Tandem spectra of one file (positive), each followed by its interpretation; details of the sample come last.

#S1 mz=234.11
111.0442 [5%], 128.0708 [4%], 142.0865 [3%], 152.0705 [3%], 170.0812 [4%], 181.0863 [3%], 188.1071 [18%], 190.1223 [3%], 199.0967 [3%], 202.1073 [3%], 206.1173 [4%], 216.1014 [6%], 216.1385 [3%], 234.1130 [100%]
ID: Fragments with one fitting formula: 170.0812 C8H12NO3+, 152.0705 C8H10NO2+, 142.0865 C7H12NO2+, 128.0708 C6H10NO2+, 111.0442 C6H7O2+. Observed at 2.1 min.

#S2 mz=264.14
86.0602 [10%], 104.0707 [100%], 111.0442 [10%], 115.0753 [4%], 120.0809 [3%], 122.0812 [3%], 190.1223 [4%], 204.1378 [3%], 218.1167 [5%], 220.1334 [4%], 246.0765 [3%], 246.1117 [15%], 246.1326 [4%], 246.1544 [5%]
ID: Fragments with one fitting formula: 86.0602 C4H8NO+. Observed at 2.4 min.

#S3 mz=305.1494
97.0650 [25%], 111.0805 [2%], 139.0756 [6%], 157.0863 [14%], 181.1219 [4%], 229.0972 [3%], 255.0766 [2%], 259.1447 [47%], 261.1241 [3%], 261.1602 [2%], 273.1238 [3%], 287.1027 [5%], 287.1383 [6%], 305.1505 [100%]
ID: Fragments with one fitting formula: 157.0863 C8H13O3+, 139.0756 C8H11O2+, 97.0650 C6H9O+. Observed at 2.6 min.

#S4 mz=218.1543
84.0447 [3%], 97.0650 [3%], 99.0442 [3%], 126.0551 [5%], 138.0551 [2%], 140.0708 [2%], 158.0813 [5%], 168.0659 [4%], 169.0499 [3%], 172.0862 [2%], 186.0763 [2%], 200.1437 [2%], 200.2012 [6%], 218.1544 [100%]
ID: Fragments with one fitting formula: 97.0650 C6H9O+, 84.0447 C4H6NO+. Possible markers: 84.0447 (glutamate or glutamine fragment). Observed at 2.6 min.

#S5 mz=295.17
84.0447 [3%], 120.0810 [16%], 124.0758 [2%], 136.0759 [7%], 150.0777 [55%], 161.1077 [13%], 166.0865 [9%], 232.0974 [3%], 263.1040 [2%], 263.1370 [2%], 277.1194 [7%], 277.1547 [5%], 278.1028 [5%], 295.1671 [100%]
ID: Fragments with one fitting formula: 161.1077 C10H13N2+, 150.0777 C6H8N5+, 120.0810 C8H10N+, 84.0447 C4H6NO+. Possible markers: 120.0810 (phenylalanine immonium). Observed at 3.0 min.

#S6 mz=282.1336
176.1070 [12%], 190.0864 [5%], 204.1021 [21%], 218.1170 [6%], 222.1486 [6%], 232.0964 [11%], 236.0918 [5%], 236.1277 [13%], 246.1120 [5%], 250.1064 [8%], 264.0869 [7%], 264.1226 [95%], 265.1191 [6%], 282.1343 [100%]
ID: No confident match or formula. Observed at 3.0 min.

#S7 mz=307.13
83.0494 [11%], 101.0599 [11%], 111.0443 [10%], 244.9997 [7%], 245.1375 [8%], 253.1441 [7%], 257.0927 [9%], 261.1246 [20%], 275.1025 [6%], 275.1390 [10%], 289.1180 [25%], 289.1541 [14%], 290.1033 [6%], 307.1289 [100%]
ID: Fragments with one fitting formula: 111.0443 C6H7O2+, 101.0599 C5H9O2+, 83.0494 C5H7O+. Observed at 3.3 min.

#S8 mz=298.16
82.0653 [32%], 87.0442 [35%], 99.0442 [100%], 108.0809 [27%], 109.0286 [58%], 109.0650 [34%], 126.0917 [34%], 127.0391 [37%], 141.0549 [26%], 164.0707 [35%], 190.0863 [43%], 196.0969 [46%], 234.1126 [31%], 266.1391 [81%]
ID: Fragments with one fitting formula: 126.0917 C7H12NO+, 109.0650 C7H9O+, 109.0286 C6H5O2+, 108.0809 C7H10N+, 99.0442 C5H7O2+, 87.0442 C4H7O2+, 82.0653 C5H8N+. Observed at 3.9 min.

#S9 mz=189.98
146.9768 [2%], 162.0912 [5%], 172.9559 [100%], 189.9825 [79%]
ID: Reads as inorganic or metal-containing ion. Observed at 5.4 min.

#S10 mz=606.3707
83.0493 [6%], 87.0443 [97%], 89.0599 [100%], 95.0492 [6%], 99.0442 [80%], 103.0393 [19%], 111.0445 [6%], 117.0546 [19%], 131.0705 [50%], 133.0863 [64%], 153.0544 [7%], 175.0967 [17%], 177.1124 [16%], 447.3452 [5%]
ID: Fragments with one fitting formula: 153.0544 C8H9O3+, 133.0863 C6H13O3+, 131.0705 C6H11O3+, 117.0546 C5H9O3+, 111.0445 C6H7O2+, 103.0393 C4H7O3+, 99.0442 C5H7O2+, 95.0492 C6H7O+, 89.0599 C4H9O2+, 87.0443 C4H7O2+, 83.0493 C5H7O+. Possible markers: 133.0863 (polyethylene glycol unit), 89.0599 (polyethylene glycol unit). Observed at 5.4 min.

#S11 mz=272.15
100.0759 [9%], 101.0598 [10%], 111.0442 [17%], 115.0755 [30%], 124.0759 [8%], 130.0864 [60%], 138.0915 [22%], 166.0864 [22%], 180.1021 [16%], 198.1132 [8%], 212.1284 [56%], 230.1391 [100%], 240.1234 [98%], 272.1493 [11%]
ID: Fragments with one fitting formula: 138.0915 C8H12NO+, 130.0864 C6H12NO2+, 124.0759 C7H10NO+, 115.0755 C6H11O2+, 111.0442 C6H7O2+, 101.0598 C5H9O2+, 100.0759 C5H10NO+. Observed at 5.6 min.

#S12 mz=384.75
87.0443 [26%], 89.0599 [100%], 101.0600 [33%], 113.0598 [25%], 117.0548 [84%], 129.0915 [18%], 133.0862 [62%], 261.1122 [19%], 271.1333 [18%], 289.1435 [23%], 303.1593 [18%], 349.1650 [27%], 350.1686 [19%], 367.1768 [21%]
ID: Fragments with one fitting formula: 133.0862 C6H13O3+, 129.0915 C7H13O2+, 117.0548 C5H9O3+, 113.0598 C6H9O2+, 101.0600 C5H9O2+, 89.0599 C4H9O2+, 87.0443 C4H7O2+. Possible markers: 133.0862 (polyethylene glycol unit), 89.0599 (polyethylene glycol unit). Observed at 5.8 min.

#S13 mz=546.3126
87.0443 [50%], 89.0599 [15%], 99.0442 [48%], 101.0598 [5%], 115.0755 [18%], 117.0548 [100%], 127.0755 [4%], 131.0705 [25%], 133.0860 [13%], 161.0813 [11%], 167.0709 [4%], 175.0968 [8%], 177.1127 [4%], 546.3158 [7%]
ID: Fragments with one fitting formula: 161.0813 C7H13O4+, 133.0860 C6H13O3+, 131.0705 C6H11O3+, 117.0548 C5H9O3+, 115.0755 C6H11O2+, 99.0442 C5H7O2+, 89.0599 C4H9O2+, 87.0443 C4H7O2+. Possible markers: 89.0599 (polyethylene glycol unit). Observed at 6.0 min.

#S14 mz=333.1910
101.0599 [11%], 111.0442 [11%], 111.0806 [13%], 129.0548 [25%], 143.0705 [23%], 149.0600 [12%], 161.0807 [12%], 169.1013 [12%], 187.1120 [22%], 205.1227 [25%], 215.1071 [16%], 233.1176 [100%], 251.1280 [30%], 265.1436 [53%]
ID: Fragments with one fitting formula: 143.0705 C7H11O3+, 129.0548 C6H9O3+, 111.0806 C7H11O+, 111.0442 C6H7O2+, 101.0599 C5H9O2+. Observed at 6.0 min.

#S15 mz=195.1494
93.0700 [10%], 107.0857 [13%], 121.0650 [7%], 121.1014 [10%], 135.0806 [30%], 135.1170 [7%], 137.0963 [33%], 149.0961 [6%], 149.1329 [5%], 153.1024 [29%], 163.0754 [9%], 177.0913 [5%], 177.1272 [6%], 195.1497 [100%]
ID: Fragments with one fitting formula: 153.1024 C8H13N2O+, 149.1329 C11H17+, 149.0961 C10H13O+, 137.0963 C9H13O+, 135.1170 C10H15+, 135.0806 C9H11O+, 121.1014 C9H13+, 121.0650 C8H9O+, 107.0857 C8H11+, 93.0700 C7H9+. Observed at 6.4 min.

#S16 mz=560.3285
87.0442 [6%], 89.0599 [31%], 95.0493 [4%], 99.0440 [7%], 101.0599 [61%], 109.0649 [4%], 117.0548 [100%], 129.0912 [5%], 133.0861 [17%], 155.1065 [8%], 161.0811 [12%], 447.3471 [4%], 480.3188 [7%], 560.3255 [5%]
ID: Fragments with one fitting formula: 161.0811 C7H13O4+, 155.1065 C9H15O2+, 133.0861 C6H13O3+, 117.0548 C5H9O3+, 101.0599 C5H9O2+, 99.0440 C5H7O2+, 89.0599 C4H9O2+, 87.0442 C4H7O2+. Possible markers: 133.0861 (polyethylene glycol unit), 89.0599 (polyethylene glycol unit). Observed at 6.4 min.

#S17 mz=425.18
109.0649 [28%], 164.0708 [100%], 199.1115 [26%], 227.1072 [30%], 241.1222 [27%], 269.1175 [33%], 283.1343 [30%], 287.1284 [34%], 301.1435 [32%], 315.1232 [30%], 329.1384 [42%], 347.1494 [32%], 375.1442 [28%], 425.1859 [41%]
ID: Fragments with one fitting formula: 109.0649 C7H9O+. Observed at 6.4 min.

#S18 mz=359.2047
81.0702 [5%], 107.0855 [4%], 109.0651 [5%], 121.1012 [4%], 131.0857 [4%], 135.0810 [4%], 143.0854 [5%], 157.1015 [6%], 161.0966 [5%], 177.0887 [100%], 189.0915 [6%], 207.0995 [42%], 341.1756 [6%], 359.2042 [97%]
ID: Fragments with one fitting formula: 157.1015 C12H13+, 143.0854 C11H11+, 81.0702 C6H9+. Observed at 7.0 min.

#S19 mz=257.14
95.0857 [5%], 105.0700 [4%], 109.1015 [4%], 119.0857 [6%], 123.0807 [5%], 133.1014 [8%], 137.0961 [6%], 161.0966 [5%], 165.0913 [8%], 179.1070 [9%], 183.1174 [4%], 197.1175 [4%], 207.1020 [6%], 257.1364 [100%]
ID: Fragments with one fitting formula: 165.0913 C10H13O2+, 137.0961 C9H13O+, 133.1014 C10H13+, 123.0807 C8H11O+, 119.0857 C9H11+, 109.1015 C8H13+, 105.0700 C8H9+, 95.0857 C7H11+. Observed at 7.1 min.

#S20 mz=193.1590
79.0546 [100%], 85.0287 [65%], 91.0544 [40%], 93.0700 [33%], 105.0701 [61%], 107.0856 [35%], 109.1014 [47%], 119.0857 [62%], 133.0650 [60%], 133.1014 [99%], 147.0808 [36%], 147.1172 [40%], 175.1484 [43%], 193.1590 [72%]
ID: Fragments with one fitting formula: 147.1172 C11H15+, 133.1014 C10H13+, 119.0857 C9H11+, 109.1014 C8H13+, 107.0856 C8H11+, 105.0701 C8H9+, 93.0700 C7H9+, 91.0544 C7H7+, 79.0546 C6H7+. Possible markers: 91.0544 (benzyl or tropylium). Observed at 7.2 min.

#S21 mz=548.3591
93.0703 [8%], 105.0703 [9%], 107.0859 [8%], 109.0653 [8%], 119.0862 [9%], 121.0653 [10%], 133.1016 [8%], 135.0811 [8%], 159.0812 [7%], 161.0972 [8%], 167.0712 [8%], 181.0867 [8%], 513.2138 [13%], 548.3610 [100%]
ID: Fragments with one fitting formula: 133.1016 C10H13+, 121.0653 C8H9O+, 109.0653 C7H9O+, 107.0859 C8H11+, 105.0703 C8H9+, 93.0703 C7H9+. Observed at 7.2 min.

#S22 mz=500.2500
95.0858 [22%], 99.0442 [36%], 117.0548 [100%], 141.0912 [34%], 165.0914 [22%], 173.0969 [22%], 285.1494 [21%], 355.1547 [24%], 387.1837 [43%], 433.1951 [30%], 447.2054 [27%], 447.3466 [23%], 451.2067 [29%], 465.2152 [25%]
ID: Fragments with one fitting formula: 165.0914 C10H13O2+, 141.0912 C8H13O2+, 117.0548 C5H9O3+, 99.0442 C5H7O2+, 95.0858 C7H11+. Observed at 7.3 min.

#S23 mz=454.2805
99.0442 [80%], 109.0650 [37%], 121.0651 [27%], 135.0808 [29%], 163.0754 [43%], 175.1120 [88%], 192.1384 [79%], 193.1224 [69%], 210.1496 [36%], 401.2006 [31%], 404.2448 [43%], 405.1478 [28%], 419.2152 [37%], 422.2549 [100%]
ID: Fragments with one fitting formula: 135.0808 C9H11O+, 121.0651 C8H9O+, 109.0650 C7H9O+, 99.0442 C5H7O2+. Observed at 7.5 min.

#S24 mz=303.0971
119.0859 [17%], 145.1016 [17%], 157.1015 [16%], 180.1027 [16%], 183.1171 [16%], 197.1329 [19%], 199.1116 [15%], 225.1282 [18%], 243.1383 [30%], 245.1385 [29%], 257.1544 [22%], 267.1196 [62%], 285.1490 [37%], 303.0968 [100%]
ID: Fragments with one fitting formula: 145.1016 C11H13+, 119.0859 C9H11+. Observed at 7.6 min.

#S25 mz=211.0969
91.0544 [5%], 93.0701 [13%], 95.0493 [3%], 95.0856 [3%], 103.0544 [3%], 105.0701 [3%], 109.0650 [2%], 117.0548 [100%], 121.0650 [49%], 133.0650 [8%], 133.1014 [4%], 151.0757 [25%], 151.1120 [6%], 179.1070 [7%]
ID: Fragments with one fitting formula: 151.1120 C10H15O+, 151.0757 C9H11O2+, 121.0650 C8H9O+, 117.0548 C5H9O3+, 93.0701 C7H9+. Observed at 7.6 min.

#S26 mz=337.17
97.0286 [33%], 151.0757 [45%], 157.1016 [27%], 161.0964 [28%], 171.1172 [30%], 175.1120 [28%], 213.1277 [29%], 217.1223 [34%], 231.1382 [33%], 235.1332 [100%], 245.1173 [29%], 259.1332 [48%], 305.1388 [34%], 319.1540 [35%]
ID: Fragments with one fitting formula: 171.1172 C13H15+, 157.1016 C12H13+, 151.0757 C9H11O2+, 97.0286 C5H5O2+. Observed at 7.7 min.

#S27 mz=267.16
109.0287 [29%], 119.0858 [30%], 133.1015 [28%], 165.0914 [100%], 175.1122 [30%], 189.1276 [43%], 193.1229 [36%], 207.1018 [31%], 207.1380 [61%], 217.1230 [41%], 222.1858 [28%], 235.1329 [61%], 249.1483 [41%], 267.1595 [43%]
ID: Fragments with one fitting formula: 165.0914 C10H13O2+, 133.1015 C10H13+, 119.0858 C9H11+, 109.0287 C6H5O2+. Observed at 7.8 min.

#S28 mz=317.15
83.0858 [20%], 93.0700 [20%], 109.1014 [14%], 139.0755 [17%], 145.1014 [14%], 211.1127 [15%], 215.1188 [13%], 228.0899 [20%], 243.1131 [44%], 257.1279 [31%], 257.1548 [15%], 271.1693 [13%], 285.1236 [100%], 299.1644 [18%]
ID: Fragments with one fitting formula: 145.1014 C11H13+, 139.0755 C8H11O2+, 109.1014 C8H13+, 93.0700 C7H9+, 83.0858 C6H11+. Observed at 7.9 min.

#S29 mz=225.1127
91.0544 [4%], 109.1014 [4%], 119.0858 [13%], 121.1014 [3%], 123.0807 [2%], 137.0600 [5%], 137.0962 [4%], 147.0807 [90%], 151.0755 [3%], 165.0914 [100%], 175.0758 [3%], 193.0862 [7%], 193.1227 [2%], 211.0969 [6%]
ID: Fragments with one fitting formula: 165.0914 C10H13O2+, 137.0600 C8H9O2+, 119.0858 C9H11+. Observed at 8.1 min.

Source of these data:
Source given for the study: environmental samples
MS platform: Q Exactive
Extract: solid-phase extraction (PPL)
Setting: coral reef, Moorea
Material: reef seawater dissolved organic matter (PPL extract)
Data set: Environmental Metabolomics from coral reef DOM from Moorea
